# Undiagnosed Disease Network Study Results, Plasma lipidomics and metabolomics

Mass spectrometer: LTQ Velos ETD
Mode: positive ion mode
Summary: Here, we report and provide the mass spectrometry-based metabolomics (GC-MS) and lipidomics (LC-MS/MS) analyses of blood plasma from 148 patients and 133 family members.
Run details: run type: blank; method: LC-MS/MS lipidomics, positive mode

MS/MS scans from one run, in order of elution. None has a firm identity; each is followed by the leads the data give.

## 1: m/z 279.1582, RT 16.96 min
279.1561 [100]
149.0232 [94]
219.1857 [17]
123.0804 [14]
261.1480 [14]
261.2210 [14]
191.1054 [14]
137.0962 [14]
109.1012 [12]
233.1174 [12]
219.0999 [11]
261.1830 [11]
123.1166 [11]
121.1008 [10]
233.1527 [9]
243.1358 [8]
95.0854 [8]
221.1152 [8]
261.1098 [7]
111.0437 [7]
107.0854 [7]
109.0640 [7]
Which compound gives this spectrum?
Likely formula C16H22O4 ([M+H]+, ion C16H23O4+). Confidence 1.00.
Chance of each structure for C16H22O4 [M+H]+: Dibutyl phthalate, CCCCOC(=O)c1ccccc1C(=O)OCCCC: 16% | Octyl hydrogen phthalate, CCCCCCCCOC(=O)c1ccccc1C(=O)O: 4% | other: 80%
Peak assignments: 95.0854 = C7H11+ | 107.0854 = C8H11+ | 109.0640 = C7H9O+ | 109.1012 = C8H13+ | 111.0437 = C6H7O2+ | 121.1008 = C9H13+ | 123.0804 = C8H11O+ | 123.1166 = C9H15+ | 137.0962 = C9H13O+ | 149.0232 = C8H5O3+ | 191.1054 = C12H15O2+ | 219.0999 = C13H15O3+ | 233.1174 = C14H17O3+ | 233.1527 = C15H21O2+ | 261.1480 = C16H21O3+ | 279.1561 = precursor

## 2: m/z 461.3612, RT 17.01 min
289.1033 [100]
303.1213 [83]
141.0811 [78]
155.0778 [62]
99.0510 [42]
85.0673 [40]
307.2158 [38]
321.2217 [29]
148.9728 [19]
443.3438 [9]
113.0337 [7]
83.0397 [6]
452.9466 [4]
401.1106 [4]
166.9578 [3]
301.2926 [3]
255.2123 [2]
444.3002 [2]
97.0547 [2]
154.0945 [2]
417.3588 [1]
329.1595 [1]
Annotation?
Tentative composition C29H49O4+. A better scan would help confirm this. Some main peaks are unassigned, so the spectrum may be mixed.

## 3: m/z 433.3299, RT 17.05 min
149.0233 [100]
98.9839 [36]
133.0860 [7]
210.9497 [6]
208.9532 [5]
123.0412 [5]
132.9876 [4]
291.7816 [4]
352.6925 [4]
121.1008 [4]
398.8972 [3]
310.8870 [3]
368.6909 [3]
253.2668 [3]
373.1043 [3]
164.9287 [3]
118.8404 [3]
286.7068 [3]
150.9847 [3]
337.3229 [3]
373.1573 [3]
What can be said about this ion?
Tentative composition C27H45O4+. Confidence 0.58.
Chance of each structure for C27H44O4 [M+H]+: 2-O-decyl 1-O-nonyl benzene-1,2-dicarboxylate, CCCCCCCCCCOC(=O)c1ccccc1C(=O)OCCCCCCCCC: 16% | other: 84%
Peak assignments: 149.0233 = C8H5O3+

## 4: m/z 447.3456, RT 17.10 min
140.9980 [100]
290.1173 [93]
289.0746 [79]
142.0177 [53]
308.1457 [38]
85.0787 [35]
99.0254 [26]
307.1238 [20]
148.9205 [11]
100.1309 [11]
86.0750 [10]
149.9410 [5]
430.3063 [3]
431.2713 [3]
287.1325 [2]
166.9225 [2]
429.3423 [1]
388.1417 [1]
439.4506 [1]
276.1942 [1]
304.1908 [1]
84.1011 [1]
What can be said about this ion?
Tentative composition C28H47O4+. A better scan would help confirm this. Some main peaks are unassigned, so the spectrum may be mixed.

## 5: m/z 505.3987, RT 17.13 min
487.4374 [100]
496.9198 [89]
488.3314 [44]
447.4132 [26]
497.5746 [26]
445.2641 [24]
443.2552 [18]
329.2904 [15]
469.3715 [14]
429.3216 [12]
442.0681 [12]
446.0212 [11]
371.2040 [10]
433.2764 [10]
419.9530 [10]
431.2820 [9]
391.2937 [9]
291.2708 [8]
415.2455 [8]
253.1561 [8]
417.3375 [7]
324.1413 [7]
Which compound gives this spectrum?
Tentative composition C30H53N2O4+. A better scan would help confirm this. Some main peaks are unassigned, so the spectrum may be mixed.

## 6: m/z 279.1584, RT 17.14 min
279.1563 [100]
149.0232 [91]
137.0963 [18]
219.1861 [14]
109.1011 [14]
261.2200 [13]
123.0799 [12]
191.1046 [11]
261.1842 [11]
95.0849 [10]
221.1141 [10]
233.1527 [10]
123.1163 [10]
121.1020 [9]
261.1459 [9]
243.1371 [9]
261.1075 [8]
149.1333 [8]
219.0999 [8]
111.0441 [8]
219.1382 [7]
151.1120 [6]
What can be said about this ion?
Likely formula C16H22O4 ([M+H]+, ion C16H23O4+). Confidence 0.97.
Chance of each structure for C16H22O4 [M+H]+: Dibutyl phthalate, CCCCOC(=O)c1ccccc1C(=O)OCCCC: 16% | Octyl hydrogen phthalate, CCCCCCCCOC(=O)c1ccccc1C(=O)O: 6% | Dibutyl terephthalate, CCCCOC(=O)c1ccc(C(=O)OCCCC)cc1: 3% | other: 75%
Peak assignments: 95.0849 = C7H11+ | 109.1011 = C8H13+ | 111.0441 = C6H7O2+ | 121.1020 = C9H13+ | 123.0799 = C8H11O+ | 123.1163 = C9H15+ | 137.0963 = C9H13O+ | 149.0232 = C8H5O3+ | 149.1333 = C11H17+ | 151.1120 = C10H15O+ | 219.0999 = C13H15O3+ | 219.1382 = C14H19O2+ | 233.1527 = C15H21O2+ | 243.1371 = C16H19O2+ | 279.1563 = precursor

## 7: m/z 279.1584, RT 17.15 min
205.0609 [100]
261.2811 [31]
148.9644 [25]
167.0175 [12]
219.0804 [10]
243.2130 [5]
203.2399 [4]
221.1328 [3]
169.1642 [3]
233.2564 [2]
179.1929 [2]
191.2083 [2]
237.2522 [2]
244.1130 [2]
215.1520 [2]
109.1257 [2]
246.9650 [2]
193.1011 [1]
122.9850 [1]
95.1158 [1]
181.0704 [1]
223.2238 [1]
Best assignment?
Composition C16H23O4+; not identified further. A better scan would help confirm this. Some main peaks are unassigned, so the spectrum may be mixed.

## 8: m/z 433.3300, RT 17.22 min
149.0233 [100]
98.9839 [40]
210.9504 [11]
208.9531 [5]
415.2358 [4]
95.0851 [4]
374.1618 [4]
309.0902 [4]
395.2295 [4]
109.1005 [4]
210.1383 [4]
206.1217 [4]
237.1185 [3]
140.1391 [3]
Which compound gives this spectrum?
Tentative composition C27H45O4+. Confidence 0.58.
Chance of each structure for C27H44O4 [M+H]+: 2-O-decyl 1-O-nonyl benzene-1,2-dicarboxylate, CCCCCCCCCCOC(=O)c1ccccc1C(=O)OCCCCCCCCC: 16% | other: 84%
Peak assignments: 149.0233 = C8H5O3+

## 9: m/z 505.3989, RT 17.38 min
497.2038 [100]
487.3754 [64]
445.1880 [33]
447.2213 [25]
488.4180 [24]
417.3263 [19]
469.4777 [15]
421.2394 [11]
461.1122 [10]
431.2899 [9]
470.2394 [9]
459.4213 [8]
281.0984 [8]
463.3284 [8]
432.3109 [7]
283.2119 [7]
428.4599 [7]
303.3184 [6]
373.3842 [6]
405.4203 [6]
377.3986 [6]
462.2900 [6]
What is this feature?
Tentative composition C30H53N2O4+. A better scan would help confirm this. Some main peaks are unassigned, so the spectrum may be mixed.

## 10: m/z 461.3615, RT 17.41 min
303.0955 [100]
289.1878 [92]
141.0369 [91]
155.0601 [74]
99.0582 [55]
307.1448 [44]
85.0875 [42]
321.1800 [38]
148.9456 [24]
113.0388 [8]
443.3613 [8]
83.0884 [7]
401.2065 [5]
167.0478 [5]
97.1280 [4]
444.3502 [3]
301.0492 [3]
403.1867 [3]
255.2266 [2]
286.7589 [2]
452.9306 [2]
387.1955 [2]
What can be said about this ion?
Composition C29H49O4+; not identified further. A better scan would help confirm this. Some main peaks are unassigned, so the spectrum may be mixed.

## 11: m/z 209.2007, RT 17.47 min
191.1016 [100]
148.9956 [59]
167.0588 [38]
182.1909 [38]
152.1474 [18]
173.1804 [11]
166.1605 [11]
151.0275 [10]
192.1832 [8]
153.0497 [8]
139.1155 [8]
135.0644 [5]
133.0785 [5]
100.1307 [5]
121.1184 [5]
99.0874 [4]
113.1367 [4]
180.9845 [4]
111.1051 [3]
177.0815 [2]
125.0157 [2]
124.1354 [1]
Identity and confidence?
Mass differences fit HCN to 182.1909, 2 H2O to 173.1804.

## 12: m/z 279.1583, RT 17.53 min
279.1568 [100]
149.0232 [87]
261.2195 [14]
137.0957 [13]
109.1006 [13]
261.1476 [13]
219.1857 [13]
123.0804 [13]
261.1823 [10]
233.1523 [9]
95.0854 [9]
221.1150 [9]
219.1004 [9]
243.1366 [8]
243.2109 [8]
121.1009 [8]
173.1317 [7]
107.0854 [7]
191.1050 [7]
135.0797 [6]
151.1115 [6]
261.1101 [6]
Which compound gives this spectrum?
Likely formula C16H22O4 ([M+H]+, ion C16H23O4+). Confidence 1.00.
Chance of each structure for C16H22O4 [M+H]+: Dibutyl phthalate, CCCCOC(=O)c1ccccc1C(=O)OCCCC: 16% | Octyl hydrogen phthalate, CCCCCCCCOC(=O)c1ccccc1C(=O)O: 4% | MEHP, CCCCC(CC)COC(=O)c1ccccc1C(=O)O: 4% | other: 76%
Peak assignments: 95.0854 = C7H11+ | 107.0854 = C8H11+ | 109.1006 = C8H13+ | 121.1009 = C9H13+ | 123.0804 = C8H11O+ | 135.0797 = C9H11O+ | 137.0957 = C9H13O+ | 149.0232 = C8H5O3+ | 151.1115 = C10H15O+ | 173.1317 = C13H17+ | 219.1004 = C13H15O3+ | 233.1523 = C15H21O2+ | 243.1366 = C16H19O2+ | 261.1476 = C16H21O3+ | 279.1568 = precursor

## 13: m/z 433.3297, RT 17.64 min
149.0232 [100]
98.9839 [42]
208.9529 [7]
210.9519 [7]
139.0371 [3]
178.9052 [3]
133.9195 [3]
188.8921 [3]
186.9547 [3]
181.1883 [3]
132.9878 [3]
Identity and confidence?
Tentative composition C27H45O4+. Confidence 0.58.
Chance of each structure for C27H44O4 [M+H]+: 2-O-decyl 1-O-nonyl benzene-1,2-dicarboxylate, CCCCCCCCCCOC(=O)c1ccccc1C(=O)OCCCCCCCCC: 16% | other: 84%
Peak assignments: 149.0232 = C8H5O3+

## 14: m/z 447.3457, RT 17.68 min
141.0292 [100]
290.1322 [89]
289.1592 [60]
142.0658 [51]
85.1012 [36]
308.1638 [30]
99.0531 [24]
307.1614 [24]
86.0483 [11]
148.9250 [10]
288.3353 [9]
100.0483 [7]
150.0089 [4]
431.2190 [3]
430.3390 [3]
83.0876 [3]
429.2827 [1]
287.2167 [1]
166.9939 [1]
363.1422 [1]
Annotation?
Tentative composition C28H47O4+. Some main peaks are unassigned, so the spectrum may be mixed.

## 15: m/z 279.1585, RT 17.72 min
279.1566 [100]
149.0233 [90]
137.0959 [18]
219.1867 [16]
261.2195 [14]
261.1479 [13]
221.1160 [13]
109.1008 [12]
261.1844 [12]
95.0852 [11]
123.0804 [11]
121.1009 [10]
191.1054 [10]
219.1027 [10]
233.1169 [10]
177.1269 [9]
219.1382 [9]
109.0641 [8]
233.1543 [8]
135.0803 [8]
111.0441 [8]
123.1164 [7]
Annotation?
Likely formula C16H22O4 ([M+H]+, ion C16H23O4+). Confidence 1.00.
Chance of each structure for C16H22O4 [M+H]+: Dibutyl phthalate, CCCCOC(=O)c1ccccc1C(=O)OCCCC: 16% | MEHP, CCCCC(CC)COC(=O)c1ccccc1C(=O)O: 6% | Octyl hydrogen phthalate, CCCCCCCCOC(=O)c1ccccc1C(=O)O: 4% | other: 74%
Peak assignments: 95.0852 = C7H11+ | 109.0641 = C7H9O+ | 109.1008 = C8H13+ | 111.0441 = C6H7O2+ | 121.1009 = C9H13+ | 123.0804 = C8H11O+ | 123.1164 = C9H15+ | 135.0803 = C9H11O+ | 137.0959 = C9H13O+ | 149.0233 = C8H5O3+ | 177.1269 = C12H17O+ | 191.1054 = C12H15O2+ | 219.1027 = C13H15O3+ | 219.1382 = C14H19O2+ | 221.1160 = C13H17O3+ | 233.1169 = C14H17O3+ | 233.1543 = C15H21O2+ | 261.1479 = C16H21O3+ | 279.1566 = precursor

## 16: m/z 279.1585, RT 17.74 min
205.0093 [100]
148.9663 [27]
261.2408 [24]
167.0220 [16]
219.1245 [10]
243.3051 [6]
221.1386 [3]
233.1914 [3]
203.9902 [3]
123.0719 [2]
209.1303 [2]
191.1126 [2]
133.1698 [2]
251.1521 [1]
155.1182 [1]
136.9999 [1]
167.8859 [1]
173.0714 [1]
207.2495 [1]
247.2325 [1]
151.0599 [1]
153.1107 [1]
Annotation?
Composition C16H23O4+; not identified further. A better scan would help confirm this. Some main peaks are unassigned, so the spectrum may be mixed.

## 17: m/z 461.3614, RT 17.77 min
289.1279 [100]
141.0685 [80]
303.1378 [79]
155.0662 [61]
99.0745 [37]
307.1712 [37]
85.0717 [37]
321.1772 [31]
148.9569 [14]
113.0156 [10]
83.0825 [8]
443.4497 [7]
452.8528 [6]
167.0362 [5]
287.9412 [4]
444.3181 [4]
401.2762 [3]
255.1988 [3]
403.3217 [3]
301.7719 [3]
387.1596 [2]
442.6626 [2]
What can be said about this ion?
Composition C29H49O4+; not identified further. A better scan would help confirm this. Some main peaks are unassigned, so the spectrum may be mixed.

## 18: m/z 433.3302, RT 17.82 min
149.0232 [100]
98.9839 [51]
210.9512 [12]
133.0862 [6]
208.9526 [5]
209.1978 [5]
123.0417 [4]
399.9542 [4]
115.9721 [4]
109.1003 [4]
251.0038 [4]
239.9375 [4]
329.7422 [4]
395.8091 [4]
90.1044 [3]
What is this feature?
Tentative composition C27H45O4+. Confidence 0.58.
Chance of each structure for C27H44O4 [M+H]+: 2-O-decyl 1-O-nonyl benzene-1,2-dicarboxylate, CCCCCCCCCCOC(=O)c1ccccc1C(=O)OCCCCCCCCC: 16% | other: 84%
Peak assignments: 109.1003 = C8H13+ | 149.0232 = C8H5O3+

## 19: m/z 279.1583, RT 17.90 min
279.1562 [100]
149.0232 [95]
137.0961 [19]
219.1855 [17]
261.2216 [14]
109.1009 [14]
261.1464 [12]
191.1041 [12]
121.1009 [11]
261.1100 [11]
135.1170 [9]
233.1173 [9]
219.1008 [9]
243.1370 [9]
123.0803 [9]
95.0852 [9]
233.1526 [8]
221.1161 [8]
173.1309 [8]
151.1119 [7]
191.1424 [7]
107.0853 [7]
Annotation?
Likely formula C16H22O4 ([M+H]+, ion C16H23O4+). Confidence 1.00.
Chance of each structure for C16H22O4 [M+H]+: Dibutyl phthalate, CCCCOC(=O)c1ccccc1C(=O)OCCCC: 16% | Octyl hydrogen phthalate, CCCCCCCCOC(=O)c1ccccc1C(=O)O: 5% | MEHP, CCCCC(CC)COC(=O)c1ccccc1C(=O)O: 4% | other: 75%
Peak assignments: 95.0852 = C7H11+ | 107.0853 = C8H11+ | 109.1009 = C8H13+ | 121.1009 = C9H13+ | 123.0803 = C8H11O+ | 135.1170 = C10H15+ | 137.0961 = C9H13O+ | 149.0232 = C8H5O3+ | 151.1119 = C10H15O+ | 191.1424 = C13H19O+ | 219.1008 = C13H15O3+ | 221.1161 = C13H17O3+ | 233.1173 = C14H17O3+ | 233.1526 = C15H21O2+ | 243.1370 = C16H19O2+ | 279.1562 = precursor

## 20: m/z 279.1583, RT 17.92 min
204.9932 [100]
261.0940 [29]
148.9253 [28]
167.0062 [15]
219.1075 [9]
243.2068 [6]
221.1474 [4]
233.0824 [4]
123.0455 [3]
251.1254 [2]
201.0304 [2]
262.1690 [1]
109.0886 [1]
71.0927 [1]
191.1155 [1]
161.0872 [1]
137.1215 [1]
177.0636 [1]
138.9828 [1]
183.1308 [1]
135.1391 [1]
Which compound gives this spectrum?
Composition C16H23O4+; not identified further. A better scan would help confirm this. Some main peaks are unassigned, so the spectrum may be mixed.

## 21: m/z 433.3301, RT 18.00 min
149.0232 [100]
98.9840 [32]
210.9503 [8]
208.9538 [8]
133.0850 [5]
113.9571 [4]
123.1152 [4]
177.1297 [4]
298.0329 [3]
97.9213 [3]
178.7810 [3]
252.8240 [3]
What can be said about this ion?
Tentative composition C27H45O4+. Confidence 0.58.
Chance of each structure for C27H44O4 [M+H]+: 2-O-decyl 1-O-nonyl benzene-1,2-dicarboxylate, CCCCCCCCCCOC(=O)c1ccccc1C(=O)OCCCCCCCCC: 16% | other: 84%
Peak assignments: 149.0232 = C8H5O3+

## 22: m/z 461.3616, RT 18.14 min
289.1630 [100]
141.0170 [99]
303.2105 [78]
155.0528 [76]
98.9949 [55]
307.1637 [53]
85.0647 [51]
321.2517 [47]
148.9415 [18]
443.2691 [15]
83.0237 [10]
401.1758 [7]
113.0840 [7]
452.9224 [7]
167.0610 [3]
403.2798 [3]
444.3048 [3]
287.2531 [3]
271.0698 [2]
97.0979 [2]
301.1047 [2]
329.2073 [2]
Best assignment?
Tentative composition C29H49O4+. Some main peaks are unassigned, so the spectrum may be mixed.
